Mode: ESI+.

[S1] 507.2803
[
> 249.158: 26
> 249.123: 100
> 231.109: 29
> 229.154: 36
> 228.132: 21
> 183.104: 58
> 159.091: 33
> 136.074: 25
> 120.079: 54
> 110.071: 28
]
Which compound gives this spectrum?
Best ion formula, uncertain: C23H40N4NaO7+. This ion alone may not settle the call. Observed at 212 s.
Peak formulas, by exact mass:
  159.091 = C10H11N2+
  110.071 = C5H8N3+

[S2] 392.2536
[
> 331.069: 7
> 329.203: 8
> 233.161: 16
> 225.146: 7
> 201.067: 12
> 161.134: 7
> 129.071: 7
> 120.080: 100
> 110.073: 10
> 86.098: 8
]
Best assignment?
C21H34N3O4+; most likely C21H33N3O4 as [M+H]+. No structure assigned. Observed at 227 s.
Possible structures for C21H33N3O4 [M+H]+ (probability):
  Phe-Ile-Ile, CCC(C)C(NC(=O)C(NC(=O)C(N)Cc1ccccc1)C(C)CC)C(=O)O: 0.15
  Leu-Phe-Leu, CC(C)CC(N)C(=O)NC(Cc1ccccc1)C(=O)NC(CC(C)C)C(=O)O: 0.13
  Phe-Leu-Ile, CCC(C)C(NC(=O)C(CC(C)C)NC(=O)C(N)Cc1ccccc1)C(=O)O: 0.12
  Ile-Phe-Leu, CCC(C)C(N)C(=O)NC(Cc1ccccc1)C(=O)NC(CC(C)C)C(=O)O: 0.09
  Phe-Leu-Leu, CC(C)CC(NC(=O)C(CC(C)C)NC(=O)C(N)Cc1ccccc1)C(=O)O: 0.09
  other: 0.42
Peak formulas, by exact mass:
  225.146 = C13H21O3+ (C8H13N3O lost)
  161.134 = C12H17+
  129.071 = C10H9+
  120.080 = C8H10N+
  86.098 = C5H12N+

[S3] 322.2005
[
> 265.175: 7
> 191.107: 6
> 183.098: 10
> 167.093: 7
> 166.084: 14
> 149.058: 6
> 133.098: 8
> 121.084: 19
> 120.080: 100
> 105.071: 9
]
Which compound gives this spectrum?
C18H28NO4+; most likely C18H27NO4 as [M+H]+. No structure assigned. Observed at 264 s.
Possible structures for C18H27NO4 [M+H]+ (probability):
  3-hydroxynonanoyl phenylalanine, CCCCCCC(O)CC(=O)NC(Cc1ccccc1)C(=O)O (in silico): 0.05
  CCCCC(O)CCCC(=O)NC(Cc1ccccc1)C(=O)O (in silico): 0.04
  CC(O)CCCCCCC(=O)NC(Cc1ccccc1)C(=O)O (in silico): 0.03
  other: 0.88
Peak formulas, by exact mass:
  191.107 = C12H15O2+ (C6H13NO2 lost)
  166.084 = C9H12NO2+ (C9H16O2 lost)
  149.058 = C9H9O2+ (C9H19NO2 lost)
  120.080 = C8H10N+
  105.071 = C8H9+

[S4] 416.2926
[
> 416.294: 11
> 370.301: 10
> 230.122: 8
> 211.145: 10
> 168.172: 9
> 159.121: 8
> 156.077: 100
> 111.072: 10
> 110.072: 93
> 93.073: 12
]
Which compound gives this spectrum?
C24H38N3O3+; most likely C24H37N3O3 as [M+H]+. No structure assigned. Class: Carboxylic acids and derivatives. Observed at 300 s.
Peak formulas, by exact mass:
  416.294 = C24H38N3O3+ (precursor)
  211.145 = C11H19N2O2+
  168.172 = C11H22N+
  156.077 = C6H10N3O2+
  110.072 = C5H8N3+

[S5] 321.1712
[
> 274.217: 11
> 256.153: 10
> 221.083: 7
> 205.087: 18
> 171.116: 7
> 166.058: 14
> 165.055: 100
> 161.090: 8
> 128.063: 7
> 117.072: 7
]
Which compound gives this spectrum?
Best ion formula, uncertain: C18H25O5+. Observed at 303 s.
Peak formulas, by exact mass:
  205.087 = C12H13O3+ (C6H12O2 lost)
  171.116 = C13H15+ (C5H10O5 lost)
  165.055 = C9H9O3+ (C9H16O2 lost)
  117.072 = C9H9+

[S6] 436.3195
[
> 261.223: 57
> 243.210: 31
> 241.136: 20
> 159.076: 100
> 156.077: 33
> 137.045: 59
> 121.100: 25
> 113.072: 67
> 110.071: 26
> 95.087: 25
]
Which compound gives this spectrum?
Likely the lipid FA 18:3 amide of citrulline (C24H41N3O4, [M+H]+). Observed at 327 s.
Peak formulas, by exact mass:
  261.223 = C18H29O+ (C6H13N3O3 lost)
  243.210 = C18H27+ (C6H15N3O4 lost)
  159.076 = C6H11N2O3+
  156.077 = C6H10N3O2+
  121.100 = C9H13+
  113.072 = C5H9N2O+
  110.071 = C5H8N3+
  95.087 = C7H11+

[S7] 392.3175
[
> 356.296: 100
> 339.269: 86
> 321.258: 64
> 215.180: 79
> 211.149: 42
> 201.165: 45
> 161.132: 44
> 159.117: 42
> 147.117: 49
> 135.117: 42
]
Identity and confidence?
[M+H]+ of C24H41NO3; a weak lead is CC(CCC(N)=O)C1CCC2C3CCC4CC(O)CCC4(C)C3CC(O)C12C or something close to it. Class: Steroids and steroid derivatives. Observed at 329 s.
Possible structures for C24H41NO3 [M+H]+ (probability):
  CC(CCC(N)=O)C1CCC2C3CCC4CC(O)CCC4(C)C3CC(O)C12C: 0.38
  CC(CCC(N)=O)C1CCC2C3C(O)CC4CC(O)CCC4(C)C3CCC12C: 0.11
  other: 0.51
Peak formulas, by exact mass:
  356.296 = C24H38NO+ (2 H2O lost)
  339.269 = C24H35O+ (2 H2O + NH3 lost)
  321.258 = C24H33+ (H9NO3 lost)
  215.180 = C16H23+ (C8H19NO3 lost)
  211.149 = C16H19+ (C8H23NO3 lost)
  201.165 = C15H21+ (C9H21NO3 lost)
  161.132 = C12H17+
  159.117 = C12H15+
  147.117 = C11H15+
  135.117 = C10H15+

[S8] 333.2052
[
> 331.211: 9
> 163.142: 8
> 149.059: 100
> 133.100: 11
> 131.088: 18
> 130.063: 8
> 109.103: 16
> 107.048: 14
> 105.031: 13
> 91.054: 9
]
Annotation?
Best ion formula, uncertain: C20H29O4+. Observed at 330 s.
Peak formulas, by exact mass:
  149.059 = C9H9O2+ (C11H20O2 lost)
  133.100 = C10H13+
  109.103 = C8H13+
  107.048 = C7H7O+
  91.054 = C7H7+

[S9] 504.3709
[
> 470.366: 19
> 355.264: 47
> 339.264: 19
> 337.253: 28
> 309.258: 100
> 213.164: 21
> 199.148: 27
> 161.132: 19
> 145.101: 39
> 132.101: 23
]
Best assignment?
C30H50NO5+; most likely C30H49NO5 as [M+H]+. No structure assigned. Class: Steroids and steroid derivatives. Observed at 353 s.
Possible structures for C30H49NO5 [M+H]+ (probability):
  CC(C)CC(NC(=O)CCC(C)C1CCC2C3CCC4CC(O)CCC4(C)C3CC(=O)C12C)C(=O)O (in silico): 0.11
  CCC(C)C(NC(=O)CCC(C)C1CCC2C3CCC4CC(O)CCC4(C)C3CC(=O)C12C)C(=O)O (in silico): 0.09
  other: 0.80
Peak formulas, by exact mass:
  355.264 = C24H35O2+ (C6H15NO3 lost)
  339.264 = C24H35O+ (C6H15NO4 lost)
  309.258 = C23H33+ (C7H17NO5 lost)
  213.164 = C16H21+
  199.148 = C15H19+
  161.132 = C12H17+
  145.101 = C11H13+
  132.101 = C6H14NO2+

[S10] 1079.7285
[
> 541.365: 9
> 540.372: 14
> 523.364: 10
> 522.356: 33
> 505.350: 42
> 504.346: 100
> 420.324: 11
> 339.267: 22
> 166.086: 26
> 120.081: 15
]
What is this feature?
Best ion formula, uncertain: C66H99N2O10+. Observed at 377 s.
Peak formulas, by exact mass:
  504.346 = C33H46NO3+
  420.324 = C29H42NO+
  166.086 = C9H12NO2+
  120.081 = C8H10N+

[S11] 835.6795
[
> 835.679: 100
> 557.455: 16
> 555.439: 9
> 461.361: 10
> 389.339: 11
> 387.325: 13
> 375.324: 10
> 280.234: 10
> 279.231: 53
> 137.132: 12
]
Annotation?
Best ion formula, uncertain: C54H91O6+. Observed at 391 s.
Peak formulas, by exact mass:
  835.679 = C54H91O6+ (precursor)
  557.455 = C36H61O4+
  555.439 = C36H59O4+
  461.361 = C29H49O4+
  389.339 = C26H45O2+
  387.325 = C26H43O2+
  375.324 = C25H43O2+
  279.231 = C18H31O2+
  137.132 = C10H17+

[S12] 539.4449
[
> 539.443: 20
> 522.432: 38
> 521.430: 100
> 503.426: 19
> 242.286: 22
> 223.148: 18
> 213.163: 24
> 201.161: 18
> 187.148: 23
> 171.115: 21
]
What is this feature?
Best ion formula, uncertain: C36H59O3+. This ion alone may not settle the call. Observed at 391 s.
Peak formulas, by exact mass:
  539.443 = C36H59O3+ (precursor)
  521.430 = C36H57O2+ (H2O lost)
  503.426 = C36H55O+ (2 H2O lost)
  223.148 = C17H19+
  213.163 = C16H21+
  201.161 = C15H21+
  187.148 = C14H19+
  171.115 = C13H15+

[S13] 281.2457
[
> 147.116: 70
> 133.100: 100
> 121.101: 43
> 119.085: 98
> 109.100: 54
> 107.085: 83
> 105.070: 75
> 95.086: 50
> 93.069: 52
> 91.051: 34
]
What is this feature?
Best ion formula, uncertain: C18H33O2+. This scan alone may not settle the call. Observed at 410 s.
Peak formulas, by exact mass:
  147.116 = C11H15+ (C7H18O2 lost)
  133.100 = C10H13+ (C8H20O2 lost)
  121.101 = C9H13+ (C9H20O2 lost)
  119.085 = C9H11+ (C9H22O2 lost)
  109.100 = C8H13+ (C10H20O2 lost)
  107.085 = C8H11+ (C10H22O2 lost)
  105.070 = C8H9+ (C10H24O2 lost)
  95.086 = C7H11+ (C11H22O2 lost)
  93.069 = C7H9+ (C11H24O2 lost)

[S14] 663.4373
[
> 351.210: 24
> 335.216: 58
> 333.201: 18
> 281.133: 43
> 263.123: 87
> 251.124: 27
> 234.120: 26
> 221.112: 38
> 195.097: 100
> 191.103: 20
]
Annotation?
C36H64NaO9+; most likely C36H64O9 as [M+Na]+. No structure assigned. Observed at 432 s.
Peak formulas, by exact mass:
  335.216 = C18H32NaO4+
  333.201 = C18H30NaO4+
  263.123 = C13H20NaO4+
  251.124 = C12H20NaO4+
  221.112 = C11H18NaO3+
  195.097 = C9H16NaO3+
  191.103 = C10H16NaO2+

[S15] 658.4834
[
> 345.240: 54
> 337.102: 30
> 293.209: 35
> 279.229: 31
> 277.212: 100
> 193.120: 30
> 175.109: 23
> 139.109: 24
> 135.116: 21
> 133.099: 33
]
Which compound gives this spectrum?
Best ion formula, uncertain: C36H68NO9+. This ion alone may not settle the call. Observed at 433 s.
Peak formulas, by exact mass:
  345.240 = C22H33O3+
  293.209 = C18H29O3+
  279.229 = C18H31O2+
  193.120 = C12H17O2+
  135.116 = C10H15+
  133.099 = C10H13+

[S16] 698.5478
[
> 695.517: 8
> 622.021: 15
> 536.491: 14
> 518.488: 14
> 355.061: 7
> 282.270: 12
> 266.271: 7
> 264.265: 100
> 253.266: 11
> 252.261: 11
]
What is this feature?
Best ion formula, uncertain: C40H76NO8+. Observed at 571 s.
Peak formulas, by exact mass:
  518.488 = C34H64NO2+ (C6H12O6 lost)
  264.265 = C18H34N+

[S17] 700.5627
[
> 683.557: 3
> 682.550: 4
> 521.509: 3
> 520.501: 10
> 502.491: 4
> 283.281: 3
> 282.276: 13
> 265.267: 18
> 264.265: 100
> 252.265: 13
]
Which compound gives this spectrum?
Likely the lipid HexCer 34:1;O2 (C40H77NO8, [M+H]+). Some main peaks are unassigned, so the spectrum may be mixed. Observed at 580 s.

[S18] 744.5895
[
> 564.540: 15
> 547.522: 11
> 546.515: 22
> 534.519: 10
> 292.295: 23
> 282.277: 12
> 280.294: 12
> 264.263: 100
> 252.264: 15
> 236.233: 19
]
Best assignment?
Best ion formula, uncertain: C42H83NO7P+. Some main peaks are unassigned, so the spectrum may be mixed. Observed at 602 s.

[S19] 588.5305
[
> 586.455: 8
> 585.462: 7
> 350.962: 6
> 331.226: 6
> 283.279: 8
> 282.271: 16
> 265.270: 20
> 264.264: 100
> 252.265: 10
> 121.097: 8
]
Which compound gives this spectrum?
Best ion formula, uncertain: C38H70NO3+. Some main peaks are unassigned, so the spectrum may be mixed. Observed at 614 s.

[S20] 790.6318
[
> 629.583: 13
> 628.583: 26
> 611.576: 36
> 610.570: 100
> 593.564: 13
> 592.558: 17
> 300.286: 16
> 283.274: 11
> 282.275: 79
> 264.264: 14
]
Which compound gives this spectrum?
Tentatively the lipid HexCer 38:0;O4 (C44H87NO10, [M+H]+). Observed at 615 s.
Peak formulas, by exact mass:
  629.583 = C42H77O3+ (C2H11NO7 lost)
  628.583 = C38H78NO5+ (C6H10O5 lost)
  610.570 = C38H76NO4+ (C6H12O6 lost)
  593.564 = C42H73O+ (C2H15NO9 lost)
  300.286 = C18H38NO2+

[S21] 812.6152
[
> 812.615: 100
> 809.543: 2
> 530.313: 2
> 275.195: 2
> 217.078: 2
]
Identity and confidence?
The ion is C44H87NNaO10+. This ion alone may not settle the call. Observed at 615 s.

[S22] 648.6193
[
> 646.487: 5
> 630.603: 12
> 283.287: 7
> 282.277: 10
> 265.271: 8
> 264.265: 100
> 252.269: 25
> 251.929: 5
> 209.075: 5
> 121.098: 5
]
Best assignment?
Tentatively the lipid Cer 42:2;O2 (C42H81NO3, [M+H]+). Observed at 638 s.
Peak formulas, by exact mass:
  282.277 = C18H36NO+
  264.265 = C18H34N+
  252.269 = C17H34N+

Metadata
Organism: Mus musculus
Instrument: impact
Health: healthy
Method: C18 RP-UHPLC, Bruker Maxis Impact, positive ESI
Extract: methanol-water (1:1)
Material: caecum tissue
Dataset: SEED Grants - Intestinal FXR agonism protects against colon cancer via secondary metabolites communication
